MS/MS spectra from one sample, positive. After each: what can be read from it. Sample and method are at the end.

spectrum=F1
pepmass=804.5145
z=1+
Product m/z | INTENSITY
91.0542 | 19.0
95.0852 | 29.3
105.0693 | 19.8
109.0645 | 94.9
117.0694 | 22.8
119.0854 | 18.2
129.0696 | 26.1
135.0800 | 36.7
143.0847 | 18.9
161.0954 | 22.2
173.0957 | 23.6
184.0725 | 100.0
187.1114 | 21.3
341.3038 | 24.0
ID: Best ion formula, uncertain: C45H75NO9P+. tR 31.4 min.
Fragment ions: 341.3038 = C21H41O3+; 187.1114 = C13H15O+; 184.0725 = C5H15NO4P+; 173.0957 = C12H13O+; 161.0954 = C11H13O+; 143.0847 = C11H11+; 135.0800 = C9H11O+; 129.0696 = C10H9+; 119.0854 = C9H11+; 117.0694 = C9H9+; 109.0645 = C7H9O+; 105.0693 = C8H9+; 95.0852 = C7H11+; 91.0542 = C7H7+

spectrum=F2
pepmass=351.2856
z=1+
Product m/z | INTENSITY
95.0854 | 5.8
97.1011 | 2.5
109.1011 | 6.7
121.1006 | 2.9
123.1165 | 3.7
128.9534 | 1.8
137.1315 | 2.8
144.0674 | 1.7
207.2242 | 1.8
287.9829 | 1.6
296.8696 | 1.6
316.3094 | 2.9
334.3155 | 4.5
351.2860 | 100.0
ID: Best ion formula, uncertain: C20H40NaO3+. tR 31.4 min.
Fragment ions: 351.2860 = C20H40NaO3+ (precursor); 137.1315 = C10H17+; 123.1165 = C9H15+; 121.1006 = C9H13+; 109.1011 = C8H13+; 97.1011 = C7H13+; 95.0854 = C7H11+
Ranked candidates for C20H40O3 [M+Na]+: 0.35 Glycol stearate, CCCCCCCCCCCCCCCCCC(=O)OCCO; 0.65 not listed

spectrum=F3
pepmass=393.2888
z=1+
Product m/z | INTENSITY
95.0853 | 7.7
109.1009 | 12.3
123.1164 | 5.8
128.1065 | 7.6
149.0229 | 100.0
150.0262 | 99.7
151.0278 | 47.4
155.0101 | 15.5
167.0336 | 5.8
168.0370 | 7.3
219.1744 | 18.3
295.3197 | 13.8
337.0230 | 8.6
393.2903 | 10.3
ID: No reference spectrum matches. No formula scored well. By mass alone: 128.1065 C7H14NO+, 123.1164 C9H15+, 109.1009 C8H13+, 95.0853 C7H11+. tR 31.6 min.

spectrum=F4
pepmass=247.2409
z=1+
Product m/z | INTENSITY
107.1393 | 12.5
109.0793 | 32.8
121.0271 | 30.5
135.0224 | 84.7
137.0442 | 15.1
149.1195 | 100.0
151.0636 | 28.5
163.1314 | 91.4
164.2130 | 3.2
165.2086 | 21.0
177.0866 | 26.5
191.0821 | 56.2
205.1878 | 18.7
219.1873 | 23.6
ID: The ion is C18H31+. A better scan would help confirm this. Some main peaks are unassigned, so the spectrum may be mixed. tR 31.7 min.

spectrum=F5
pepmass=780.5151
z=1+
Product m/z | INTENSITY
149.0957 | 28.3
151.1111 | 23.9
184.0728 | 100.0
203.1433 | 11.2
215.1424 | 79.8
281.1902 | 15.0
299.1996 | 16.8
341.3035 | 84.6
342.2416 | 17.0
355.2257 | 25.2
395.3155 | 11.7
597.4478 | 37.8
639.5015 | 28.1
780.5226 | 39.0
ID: Best ion formula, uncertain: C43H75NO9P+. tR 32.0 min.
Fragment ions: 780.5226 = C43H75NO9P+ (precursor); 395.3155 = C24H43O4+; 355.2257 = C23H31O3+; 342.2416 = C22H32NO2+; 341.3035 = C21H41O3+; 299.1996 = C20H27O2+; 281.1902 = C20H25O+; 215.1424 = C15H19O+; 203.1433 = C14H19O+; 184.0728 = C5H15NO4P+; 151.1111 = C10H15O+; 149.0957 = C10H13O+

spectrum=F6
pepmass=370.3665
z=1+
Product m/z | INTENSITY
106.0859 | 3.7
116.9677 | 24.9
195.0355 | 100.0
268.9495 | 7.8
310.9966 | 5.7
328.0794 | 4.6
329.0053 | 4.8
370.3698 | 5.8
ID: Best ion formula, uncertain: C23H48NO2+. A better scan would help confirm this. Some main peaks are unassigned, so the spectrum may be mixed. tR 32.0 min.

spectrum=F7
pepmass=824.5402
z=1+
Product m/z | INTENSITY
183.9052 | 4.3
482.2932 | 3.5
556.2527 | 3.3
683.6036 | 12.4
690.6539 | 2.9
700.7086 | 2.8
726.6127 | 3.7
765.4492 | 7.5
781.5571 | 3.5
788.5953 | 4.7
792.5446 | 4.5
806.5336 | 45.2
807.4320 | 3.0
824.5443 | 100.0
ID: The ion is C45H79NO10P+. A better scan would help confirm this. tR 32.4 min.
Fragment ions: 824.5443 = C45H79NO10P+ (precursor); 806.5336 = C45H77NO9P+ (loss of H2O)

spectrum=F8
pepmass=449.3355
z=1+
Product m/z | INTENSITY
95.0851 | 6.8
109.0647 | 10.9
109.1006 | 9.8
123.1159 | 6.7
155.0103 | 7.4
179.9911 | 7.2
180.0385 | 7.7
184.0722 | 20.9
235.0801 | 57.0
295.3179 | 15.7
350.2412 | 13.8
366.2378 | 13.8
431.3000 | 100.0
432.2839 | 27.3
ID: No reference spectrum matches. No formula scored well. By mass alone: 123.1159 C9H15+, 109.1006 C8H13+, 109.0647 C7H9O+, 95.0851 C7H11+. tR 32.5 min.

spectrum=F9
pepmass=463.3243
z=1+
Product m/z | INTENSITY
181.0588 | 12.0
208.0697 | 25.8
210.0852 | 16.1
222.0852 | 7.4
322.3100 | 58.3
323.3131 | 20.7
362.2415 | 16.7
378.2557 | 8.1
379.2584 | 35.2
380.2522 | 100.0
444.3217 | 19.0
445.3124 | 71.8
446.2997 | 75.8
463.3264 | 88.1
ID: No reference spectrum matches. Formula candidates: C23H44N4NaO4+, score 0.38. Mass differences fit NH3 to 446.2997. tR 32.7 min.

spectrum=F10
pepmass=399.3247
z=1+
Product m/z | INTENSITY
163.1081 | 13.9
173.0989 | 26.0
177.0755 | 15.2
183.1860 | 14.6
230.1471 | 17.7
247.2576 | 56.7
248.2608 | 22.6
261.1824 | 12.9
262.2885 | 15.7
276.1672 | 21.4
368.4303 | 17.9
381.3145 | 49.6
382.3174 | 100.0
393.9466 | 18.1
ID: The ion is C27H43O2+. A better scan would help confirm this. tR 32.8 min.

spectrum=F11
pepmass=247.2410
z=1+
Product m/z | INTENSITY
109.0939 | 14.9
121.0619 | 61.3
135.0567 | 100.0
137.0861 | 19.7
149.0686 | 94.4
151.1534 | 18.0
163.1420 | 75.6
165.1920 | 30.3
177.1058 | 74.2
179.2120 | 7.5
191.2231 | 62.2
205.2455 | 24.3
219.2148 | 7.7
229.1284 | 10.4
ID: The ion is C18H31+. A better scan would help confirm this. Some main peaks are unassigned, so the spectrum may be mixed. tR 32.9 min.

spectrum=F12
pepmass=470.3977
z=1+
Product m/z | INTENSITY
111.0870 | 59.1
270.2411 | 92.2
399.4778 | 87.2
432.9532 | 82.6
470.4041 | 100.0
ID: Best ion formula, uncertain: C31H52NO2+. tR 33.3 min.

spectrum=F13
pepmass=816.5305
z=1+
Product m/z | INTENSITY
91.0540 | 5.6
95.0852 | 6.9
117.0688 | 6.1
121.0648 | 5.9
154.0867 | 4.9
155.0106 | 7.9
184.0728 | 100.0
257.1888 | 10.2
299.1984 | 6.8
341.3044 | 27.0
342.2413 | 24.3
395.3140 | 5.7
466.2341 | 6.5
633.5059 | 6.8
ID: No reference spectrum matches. No formula scored well. By mass alone: 121.0648 C8H9O+, 95.0852 C7H11+, 91.0540 C7H7+. tR 33.3 min.

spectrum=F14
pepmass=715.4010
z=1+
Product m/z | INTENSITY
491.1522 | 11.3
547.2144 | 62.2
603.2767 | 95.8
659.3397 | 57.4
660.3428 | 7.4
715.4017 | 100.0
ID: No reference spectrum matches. Formula candidates: C40H59O11+, score 0.28; C38H60NaO11+, score 0.09. Mass differences fit C4H8 to 659.3397. tR 33.5 min.

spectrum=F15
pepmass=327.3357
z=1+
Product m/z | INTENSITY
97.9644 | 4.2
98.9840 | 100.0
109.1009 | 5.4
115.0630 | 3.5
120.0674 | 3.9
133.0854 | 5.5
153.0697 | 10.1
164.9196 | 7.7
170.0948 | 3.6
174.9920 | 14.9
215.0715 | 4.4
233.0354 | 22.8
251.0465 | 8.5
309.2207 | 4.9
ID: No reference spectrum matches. No formula scored well. By mass alone: 109.1009 C8H13+. tR 33.6 min.

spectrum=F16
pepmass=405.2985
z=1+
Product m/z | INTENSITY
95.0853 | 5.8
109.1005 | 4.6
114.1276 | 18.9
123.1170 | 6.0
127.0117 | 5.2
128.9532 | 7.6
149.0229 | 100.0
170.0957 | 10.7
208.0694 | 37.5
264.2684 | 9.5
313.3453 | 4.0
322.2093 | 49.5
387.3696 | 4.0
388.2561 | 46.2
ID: Best ion formula, uncertain: C25H41O4+. tR 33.6 min.

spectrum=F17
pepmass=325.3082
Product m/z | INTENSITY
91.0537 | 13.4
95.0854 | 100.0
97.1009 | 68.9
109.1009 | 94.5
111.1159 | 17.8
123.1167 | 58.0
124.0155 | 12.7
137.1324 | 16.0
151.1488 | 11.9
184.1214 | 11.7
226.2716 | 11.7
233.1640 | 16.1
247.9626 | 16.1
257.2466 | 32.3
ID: Best ion formula, uncertain: C21H41O2+. tR 33.9 min.
Fragment ions: 257.2466 = C16H33O2+ (loss of C5H8); 151.1488 = C11H19+ (loss of C10H22O2); 137.1324 = C10H17+ (loss of C11H24O2); 123.1167 = C9H15+; 111.1159 = C8H15+; 109.1009 = C8H13+; 97.1009 = C7H13+; 95.0854 = C7H11+; 91.0537 = C7H7+

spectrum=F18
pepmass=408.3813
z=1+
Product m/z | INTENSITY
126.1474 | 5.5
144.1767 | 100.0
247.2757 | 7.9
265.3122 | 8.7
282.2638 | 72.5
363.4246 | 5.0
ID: The ion is C26H50NO2+. A better scan would help confirm this. Some main peaks are unassigned, so the spectrum may be mixed. tR 33.9 min.

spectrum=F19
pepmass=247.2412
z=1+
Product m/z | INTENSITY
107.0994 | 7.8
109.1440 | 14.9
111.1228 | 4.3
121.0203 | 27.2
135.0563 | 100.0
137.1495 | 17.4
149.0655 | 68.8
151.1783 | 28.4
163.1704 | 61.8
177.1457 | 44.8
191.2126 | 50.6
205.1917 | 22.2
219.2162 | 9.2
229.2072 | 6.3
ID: The ion is C18H31+. A better scan would help confirm this. Some main peaks are unassigned, so the spectrum may be mixed. tR 34.0 min.

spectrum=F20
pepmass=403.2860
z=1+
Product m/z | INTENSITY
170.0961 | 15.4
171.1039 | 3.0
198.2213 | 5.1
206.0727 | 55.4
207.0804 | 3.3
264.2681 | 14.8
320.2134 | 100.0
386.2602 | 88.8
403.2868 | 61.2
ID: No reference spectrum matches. Formula candidates: C25H40ClN2+, score 0.55. The first would be C25H39ClN2 as [M+H]+. Under C25H40ClN2+: peaks explained: 386.2602 C25H37ClN+, 320.2134 C20H31ClN+, 264.2681 C18H34N+, 206.0727 C12H13ClN+, 198.2213 C13H28N+, 170.0961 C12H12N+. Mass differences fit NH3 to 386.2602. tR 34.1 min.

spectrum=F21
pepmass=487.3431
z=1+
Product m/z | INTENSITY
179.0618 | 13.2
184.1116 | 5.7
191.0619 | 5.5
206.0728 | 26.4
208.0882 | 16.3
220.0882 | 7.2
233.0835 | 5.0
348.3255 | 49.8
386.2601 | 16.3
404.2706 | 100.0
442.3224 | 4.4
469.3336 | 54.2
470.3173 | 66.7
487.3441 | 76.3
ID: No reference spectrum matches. Formula candidates: C30H48ClN2O+, score 0.55. The first would be C30H47ClN2O as [M+H]+. Under C30H48ClN2O+: peaks explained: 470.3173 C30H45ClNO+, 469.3336 C30H46ClN2+, 442.3224 C29H45ClN+, 404.2706 C25H39ClNO+, 386.2601 C25H37ClN+, 348.3255 C23H42NO+, 233.0835 C13H14ClN2+, 220.0882 C13H15ClN+, 208.0882 C12H15ClN+, 206.0728 C12H13ClN+, 191.0619 C12H12Cl+, 184.1116 C13H14N+, 179.0618 C11H12Cl+. Mass differences fit NH3 to 470.3173, H2O to 469.3336. tR 34.1 min.

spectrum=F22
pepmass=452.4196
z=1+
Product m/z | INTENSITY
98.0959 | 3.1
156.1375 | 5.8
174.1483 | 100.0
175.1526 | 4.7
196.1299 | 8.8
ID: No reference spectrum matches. Formula candidates: C27H54N3O2+, score 0.29. tR 34.2 min.

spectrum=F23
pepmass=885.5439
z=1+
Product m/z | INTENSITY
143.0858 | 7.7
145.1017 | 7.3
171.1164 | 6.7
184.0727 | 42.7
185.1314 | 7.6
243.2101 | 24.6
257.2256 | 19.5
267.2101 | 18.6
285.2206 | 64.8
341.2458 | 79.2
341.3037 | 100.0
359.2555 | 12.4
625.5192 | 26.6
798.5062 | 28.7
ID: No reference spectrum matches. No formula scored well. By mass alone: 171.1164 C13H15+, 143.0858 C11H11+. tR 34.2 min.

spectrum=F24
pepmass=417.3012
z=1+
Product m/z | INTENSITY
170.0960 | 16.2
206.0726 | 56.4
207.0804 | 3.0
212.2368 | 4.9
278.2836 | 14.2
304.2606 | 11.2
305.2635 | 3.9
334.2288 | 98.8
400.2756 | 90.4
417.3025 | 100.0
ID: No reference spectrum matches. Formula candidates: C26H42ClN2+, score 0.35. Mass differences fit NH3 to 400.2756. By mass alone: 170.0960 C12H12N+. tR 34.2 min.

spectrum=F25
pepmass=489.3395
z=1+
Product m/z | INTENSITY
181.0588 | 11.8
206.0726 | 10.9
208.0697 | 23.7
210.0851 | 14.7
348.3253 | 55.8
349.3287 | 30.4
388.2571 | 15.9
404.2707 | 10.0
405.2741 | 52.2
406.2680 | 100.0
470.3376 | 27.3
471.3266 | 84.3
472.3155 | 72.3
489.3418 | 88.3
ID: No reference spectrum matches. No formula scored well. Mass differences fit NH3 to 472.3155. tR 34.2 min.

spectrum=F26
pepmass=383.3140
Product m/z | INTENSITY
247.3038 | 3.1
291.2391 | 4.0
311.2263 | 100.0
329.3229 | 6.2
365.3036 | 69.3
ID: The ion is C23H43O4+. A better scan would help confirm this. tR 34.5 min.

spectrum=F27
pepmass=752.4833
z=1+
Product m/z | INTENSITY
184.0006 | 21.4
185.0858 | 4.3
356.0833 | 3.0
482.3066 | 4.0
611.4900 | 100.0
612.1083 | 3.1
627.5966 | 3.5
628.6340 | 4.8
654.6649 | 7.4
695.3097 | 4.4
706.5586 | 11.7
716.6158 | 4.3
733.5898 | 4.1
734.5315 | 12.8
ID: Likely the lipid PE 36:6;O (C41H70NO9P, [M+H]+). A better scan would help confirm this. tR 34.7 min.
Fragment ions: 611.4900 = C39H65NO4+•; 184.0006 = C3H7NO6P+

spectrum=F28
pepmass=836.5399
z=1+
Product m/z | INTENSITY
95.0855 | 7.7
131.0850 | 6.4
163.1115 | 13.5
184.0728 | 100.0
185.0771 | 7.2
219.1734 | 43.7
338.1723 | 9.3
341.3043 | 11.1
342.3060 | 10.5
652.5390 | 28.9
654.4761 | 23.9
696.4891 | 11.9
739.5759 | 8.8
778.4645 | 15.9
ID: Likely the lipid PS 40:6 (C46H78NO10P, [M+H]+). tR 34.9 min.
Fragment ions: 778.4645 = C42H69NO10P+ (loss of C4H10); 696.4891 = C43H69O5P+•; 341.3043 = C21H41O3+; 338.1723 = C14H29NO6P+; 219.1734 = C15H23O+; 184.0728 = C5H15NO4P+; 163.1115 = C11H15O+; 131.0850 = C10H11+; 95.0855 = C7H11+

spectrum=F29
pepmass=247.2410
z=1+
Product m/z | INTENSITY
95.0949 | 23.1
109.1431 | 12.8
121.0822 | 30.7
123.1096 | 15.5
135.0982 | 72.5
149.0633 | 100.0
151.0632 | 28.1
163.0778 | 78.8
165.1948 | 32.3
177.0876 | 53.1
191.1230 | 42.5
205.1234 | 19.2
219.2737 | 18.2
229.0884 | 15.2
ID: The ion is C18H31+. A better scan would help confirm this. Some main peaks are unassigned, so the spectrum may be mixed. tR 35.2 min.

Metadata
Species: Mus musculus
Instrument: LTQ Orbitrap Velos
This injection: extract: MPLEx chloroform/methanol, lipid phase; material: brain cortex; strain: C57BL/6J; treatment: West Nile virus E218A mutant; time: 4 days; method: LC-MS/MS lipidomics, positive mode, C18 150 mm
Project: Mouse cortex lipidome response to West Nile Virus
Keywords: omics, lipidomics, WNV
